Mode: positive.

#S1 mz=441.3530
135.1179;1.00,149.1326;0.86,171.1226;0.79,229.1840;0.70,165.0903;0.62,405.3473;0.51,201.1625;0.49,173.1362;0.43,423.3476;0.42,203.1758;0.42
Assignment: Low-mass fragments fit 149.1326 C11H17+, 135.1179 C10H15+. No confident formula. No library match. Retention time: 8.1 min.

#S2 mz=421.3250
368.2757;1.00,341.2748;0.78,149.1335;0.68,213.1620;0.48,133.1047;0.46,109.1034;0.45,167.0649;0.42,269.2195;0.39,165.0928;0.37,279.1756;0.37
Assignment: Low-mass fragments fit 149.1335 C11H17+. No confident formula. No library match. Retention time: 7.9 min.

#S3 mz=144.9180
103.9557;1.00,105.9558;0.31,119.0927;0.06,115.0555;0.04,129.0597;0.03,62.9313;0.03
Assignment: Reads as inorganic or metal-containing ion. Retention time: 8.0 min.

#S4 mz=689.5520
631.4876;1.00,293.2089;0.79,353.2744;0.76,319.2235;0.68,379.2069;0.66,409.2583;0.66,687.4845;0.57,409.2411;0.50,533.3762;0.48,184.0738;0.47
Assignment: Candidate ion formulas, none certain: C38H77N2O6S+ (62% of fragment height). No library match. Retention time: 8.1 min.

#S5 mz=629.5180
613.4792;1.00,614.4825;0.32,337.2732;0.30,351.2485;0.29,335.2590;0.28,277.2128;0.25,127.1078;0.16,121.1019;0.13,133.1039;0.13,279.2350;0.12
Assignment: Low-mass fragments fit 121.1019 C9H13+. No confident formula. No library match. Retention time: 8.1 min.

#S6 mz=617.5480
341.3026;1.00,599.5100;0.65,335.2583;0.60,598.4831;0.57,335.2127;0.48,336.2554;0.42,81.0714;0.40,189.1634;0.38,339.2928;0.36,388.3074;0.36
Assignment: No confident formula. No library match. Retention time: 8.1 min.

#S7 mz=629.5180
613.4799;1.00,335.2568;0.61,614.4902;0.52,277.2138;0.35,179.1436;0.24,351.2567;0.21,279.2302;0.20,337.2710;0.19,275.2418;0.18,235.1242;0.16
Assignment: No confident formula. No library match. Retention time: 8.0 min.

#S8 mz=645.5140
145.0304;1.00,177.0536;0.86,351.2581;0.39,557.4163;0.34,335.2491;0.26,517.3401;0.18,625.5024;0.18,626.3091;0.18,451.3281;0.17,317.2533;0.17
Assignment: No confident formula. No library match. Retention time: 8.1 min.

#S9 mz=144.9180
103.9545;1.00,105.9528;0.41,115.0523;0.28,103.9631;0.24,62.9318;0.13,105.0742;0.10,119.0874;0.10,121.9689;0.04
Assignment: Reads as inorganic or metal-containing ion. Retention time: 8.0 min.

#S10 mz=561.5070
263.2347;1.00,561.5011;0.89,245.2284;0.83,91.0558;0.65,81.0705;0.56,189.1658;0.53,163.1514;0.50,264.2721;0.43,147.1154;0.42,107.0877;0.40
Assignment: Low-mass fragments fit 81.0705 C6H9+. No confident formula. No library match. Retention time: 8.1 min.

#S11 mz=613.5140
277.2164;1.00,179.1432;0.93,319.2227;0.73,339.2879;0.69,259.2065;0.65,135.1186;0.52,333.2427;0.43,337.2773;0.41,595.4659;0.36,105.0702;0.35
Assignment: Low-mass fragments fit 105.0702 C8H9+. No confident formula. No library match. Retention time: 8.1 min.

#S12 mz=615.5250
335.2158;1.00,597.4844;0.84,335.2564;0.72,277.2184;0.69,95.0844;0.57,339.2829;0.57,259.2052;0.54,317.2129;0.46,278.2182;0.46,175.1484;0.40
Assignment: No confident formula. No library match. Retention time: 8.1 min.

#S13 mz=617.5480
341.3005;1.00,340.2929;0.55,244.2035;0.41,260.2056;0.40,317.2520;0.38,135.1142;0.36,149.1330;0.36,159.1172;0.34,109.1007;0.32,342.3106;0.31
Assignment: Low-mass fragments fit 159.1172 C12H15+, 149.1330 C11H17+, 109.1007 C8H13+. No confident formula. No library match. Retention time: 8.1 min.

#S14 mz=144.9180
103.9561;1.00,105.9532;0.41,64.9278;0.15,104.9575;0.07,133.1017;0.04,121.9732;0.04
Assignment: Reads as inorganic or metal-containing ion. Retention time: 8.0 min.

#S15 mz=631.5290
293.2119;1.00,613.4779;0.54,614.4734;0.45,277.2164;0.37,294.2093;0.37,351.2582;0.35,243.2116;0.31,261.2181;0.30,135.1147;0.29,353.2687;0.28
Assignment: Ion formula probably C40H71O5+. A better scan would help confirm this. Retention time: 7.9 min.

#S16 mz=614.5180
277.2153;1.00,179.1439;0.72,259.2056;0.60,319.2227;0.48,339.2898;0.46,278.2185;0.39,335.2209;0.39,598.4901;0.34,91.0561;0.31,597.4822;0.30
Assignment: No confident formula. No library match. Retention time: 8.1 min.

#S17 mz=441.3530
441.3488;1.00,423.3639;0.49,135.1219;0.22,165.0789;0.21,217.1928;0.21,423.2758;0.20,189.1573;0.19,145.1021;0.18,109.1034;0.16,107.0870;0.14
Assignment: Low-mass fragments fit 145.1021 C11H13+. No confident formula. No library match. Retention time: 8.1 min.

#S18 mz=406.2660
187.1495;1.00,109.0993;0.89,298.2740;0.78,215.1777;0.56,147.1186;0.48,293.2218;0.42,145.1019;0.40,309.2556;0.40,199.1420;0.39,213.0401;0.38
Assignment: Low-mass fragments fit 145.1019 C11H13+. No confident formula. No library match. Retention time: 8.1 min.

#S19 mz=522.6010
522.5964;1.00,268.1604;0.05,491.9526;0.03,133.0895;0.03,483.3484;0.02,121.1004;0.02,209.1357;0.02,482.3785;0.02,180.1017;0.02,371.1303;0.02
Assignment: No confident formula. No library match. Retention time: 7.9 min.

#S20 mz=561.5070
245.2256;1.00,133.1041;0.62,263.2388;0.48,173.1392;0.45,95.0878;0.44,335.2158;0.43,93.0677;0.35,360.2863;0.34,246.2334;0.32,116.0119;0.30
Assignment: No confident formula. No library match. Retention time: 8.1 min.

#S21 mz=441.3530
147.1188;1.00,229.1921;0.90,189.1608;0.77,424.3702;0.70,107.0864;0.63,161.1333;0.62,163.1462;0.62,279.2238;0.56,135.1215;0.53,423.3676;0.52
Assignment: Low-mass fragments fit 161.1333 C12H17+, 107.0864 C8H11+. No confident formula. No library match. Retention time: 8.1 min.

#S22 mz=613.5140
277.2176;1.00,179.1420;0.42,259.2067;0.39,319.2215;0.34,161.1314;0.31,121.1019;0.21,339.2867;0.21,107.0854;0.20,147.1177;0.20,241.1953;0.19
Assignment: Low-mass fragments fit 147.1177 C11H15+, 121.1019 C9H13+, 107.0854 C8H11+. No confident formula. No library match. Retention time: 8.1 min.

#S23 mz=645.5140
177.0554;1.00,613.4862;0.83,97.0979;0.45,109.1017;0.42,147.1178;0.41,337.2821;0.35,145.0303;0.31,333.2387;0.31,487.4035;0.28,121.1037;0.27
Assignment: Neutral losses: CH4O to 613.4862. Low-mass fragments fit 147.1178 C11H15+, 109.1017 C8H13+. No confident formula. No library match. Retention time: 8.1 min.

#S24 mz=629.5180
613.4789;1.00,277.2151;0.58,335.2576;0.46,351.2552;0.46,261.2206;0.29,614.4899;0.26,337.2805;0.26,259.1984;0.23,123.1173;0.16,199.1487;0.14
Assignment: Low-mass fragments fit 123.1173 C9H15+. No confident formula. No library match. Retention time: 8.1 min.

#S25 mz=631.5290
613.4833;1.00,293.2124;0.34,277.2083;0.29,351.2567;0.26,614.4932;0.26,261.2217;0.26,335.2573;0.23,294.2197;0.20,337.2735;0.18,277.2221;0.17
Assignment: Ion formula probably C40H71O5+. A better scan would help confirm this. Retention time: 7.9 min.

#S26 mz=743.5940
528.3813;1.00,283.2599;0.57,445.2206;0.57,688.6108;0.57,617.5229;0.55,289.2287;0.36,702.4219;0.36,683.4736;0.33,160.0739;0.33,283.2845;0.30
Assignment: No confident formula. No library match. Retention time: 8.0 min.

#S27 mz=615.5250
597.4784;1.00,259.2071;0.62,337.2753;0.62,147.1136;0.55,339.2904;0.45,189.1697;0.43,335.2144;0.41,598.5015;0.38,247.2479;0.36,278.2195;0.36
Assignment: Low-mass fragments fit 147.1136 C6H15N2O2+. No confident formula. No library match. Retention time: 8.0 min.

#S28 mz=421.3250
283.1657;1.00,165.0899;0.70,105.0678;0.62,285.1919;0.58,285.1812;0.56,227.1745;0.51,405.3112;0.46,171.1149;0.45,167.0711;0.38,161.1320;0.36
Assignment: Low-mass fragments fit 167.0711 C9H11O3+. No confident formula. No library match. Retention time: 7.9 min.

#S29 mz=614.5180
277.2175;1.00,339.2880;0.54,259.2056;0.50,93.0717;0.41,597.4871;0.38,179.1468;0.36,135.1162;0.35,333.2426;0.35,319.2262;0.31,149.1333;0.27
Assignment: Low-mass fragments fit 149.1333 C11H17+. No confident formula. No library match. Retention time: 8.1 min.

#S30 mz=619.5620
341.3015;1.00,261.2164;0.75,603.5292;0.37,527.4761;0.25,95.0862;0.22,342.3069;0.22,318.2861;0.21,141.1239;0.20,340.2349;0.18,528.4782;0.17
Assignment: Low-mass fragments fit 95.0862 C7H11+. No confident formula. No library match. Retention time: 8.2 min.

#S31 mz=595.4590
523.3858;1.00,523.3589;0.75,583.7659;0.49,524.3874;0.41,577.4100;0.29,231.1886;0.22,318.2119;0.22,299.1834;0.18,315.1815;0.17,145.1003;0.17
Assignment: No confident formula. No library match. Retention time: 7.9 min.

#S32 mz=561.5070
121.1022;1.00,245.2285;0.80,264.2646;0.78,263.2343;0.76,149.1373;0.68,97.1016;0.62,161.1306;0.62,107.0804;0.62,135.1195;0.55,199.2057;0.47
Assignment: Low-mass fragments fit 121.1022 C9H13+, 97.1016 C7H13+. No confident formula. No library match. Retention time: 8.1 min.

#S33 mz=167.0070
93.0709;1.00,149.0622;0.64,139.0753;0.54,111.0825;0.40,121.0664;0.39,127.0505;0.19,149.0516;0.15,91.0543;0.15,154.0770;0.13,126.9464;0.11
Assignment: No confident formula. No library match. Retention time: 8.2 min.

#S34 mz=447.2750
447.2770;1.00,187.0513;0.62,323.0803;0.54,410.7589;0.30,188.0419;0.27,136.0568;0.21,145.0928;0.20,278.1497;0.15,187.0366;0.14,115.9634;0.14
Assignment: No confident formula. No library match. Retention time: 7.9 min.

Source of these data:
Species: Lecanicillium psalliotae
Instrument: Xevo TQ MS
Sample metadata: strain: H35; medium: brown rice
Project: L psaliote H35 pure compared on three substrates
Tags: Hyperparasite fungi
